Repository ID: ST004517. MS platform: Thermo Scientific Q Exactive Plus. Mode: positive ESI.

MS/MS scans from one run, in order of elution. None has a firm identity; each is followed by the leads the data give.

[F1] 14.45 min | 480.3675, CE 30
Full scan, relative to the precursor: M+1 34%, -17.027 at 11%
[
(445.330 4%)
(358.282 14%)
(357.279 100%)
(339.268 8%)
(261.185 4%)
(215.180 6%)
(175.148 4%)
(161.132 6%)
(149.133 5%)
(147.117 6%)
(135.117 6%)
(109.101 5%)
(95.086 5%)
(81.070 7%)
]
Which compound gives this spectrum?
Best ion formula, uncertain: C28H50NO5+. Much of the strong signal is not assigned to this ion.

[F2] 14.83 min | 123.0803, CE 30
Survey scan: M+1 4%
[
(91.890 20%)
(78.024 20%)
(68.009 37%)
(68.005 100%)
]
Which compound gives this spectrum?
Best ion formula, uncertain: C8H11O+. Much of the strong signal is not assigned to this ion.

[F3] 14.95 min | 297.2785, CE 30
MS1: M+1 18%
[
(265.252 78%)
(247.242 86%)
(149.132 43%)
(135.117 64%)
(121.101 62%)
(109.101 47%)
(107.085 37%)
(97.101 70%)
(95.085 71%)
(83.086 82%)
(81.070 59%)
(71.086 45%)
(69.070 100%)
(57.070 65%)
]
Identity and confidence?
Tentatively the lipid FA 18:1 methyl ester (C19H36O2, [M+H]+).
Assigned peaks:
- 57.070 C4H9+
- 69.070 C5H9+
- 71.086 C5H11+
- 81.070 C6H9+
- 83.086 C6H11+
- 95.085 C7H11+
- 97.101 C7H13+
- 107.085 C8H11+ (C11H26O2 lost)
- 109.101 C8H13+ (C11H24O2 lost)
- 121.101 C9H13+ (C10H24O2 lost)
- 135.117 C10H15+ (C9H22O2 lost)
- 149.132 C11H17+ (C8H20O2 lost)
- 247.242 C18H31+ (CH6O2 lost)
- 265.252 C18H33O+ (CH4O lost)

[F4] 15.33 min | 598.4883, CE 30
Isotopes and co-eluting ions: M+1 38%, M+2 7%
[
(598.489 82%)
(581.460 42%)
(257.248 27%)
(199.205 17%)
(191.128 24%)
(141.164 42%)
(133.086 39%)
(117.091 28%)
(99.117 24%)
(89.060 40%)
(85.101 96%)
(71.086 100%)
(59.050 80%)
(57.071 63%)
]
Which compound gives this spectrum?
Ion C31H68NO9+, likely [M+NH4]+ of C31H64O9; structure open. Likely class: Organooxygen compounds.
Assigned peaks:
- 57.071 C4H9+
- 59.050 C3H7O+
- 71.086 C5H11+
- 85.101 C6H13+
- 99.117 C7H15+
- 117.091 C6H13O2+
- 141.164 C10H21+
- 191.128 C9H19O4+
- 199.205 C13H27O+
- 257.248 C16H33O2+
- 598.489 C31H68NO9+ (precursor)
Candidates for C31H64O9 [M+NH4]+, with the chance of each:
- CCCCCCCCCCOCC(C)OCC(C)OCC(C)OCC(C)OCC(C)OCCOCCOCCO (in silico) (0.13)
- other (0.87)

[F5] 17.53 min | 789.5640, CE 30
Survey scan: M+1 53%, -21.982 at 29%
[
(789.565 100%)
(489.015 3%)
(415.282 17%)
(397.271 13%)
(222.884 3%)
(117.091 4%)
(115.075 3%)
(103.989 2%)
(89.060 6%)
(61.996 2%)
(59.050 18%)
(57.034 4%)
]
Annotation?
Fragments with one fitting formula: 117.091 C6H13O2+, 115.075 C6H11O2+, 89.060 C4H9O2+, 59.050 C3H7O+, 57.034 C3H5O+. Possible markers: 89.060 (polyethylene glycol unit).
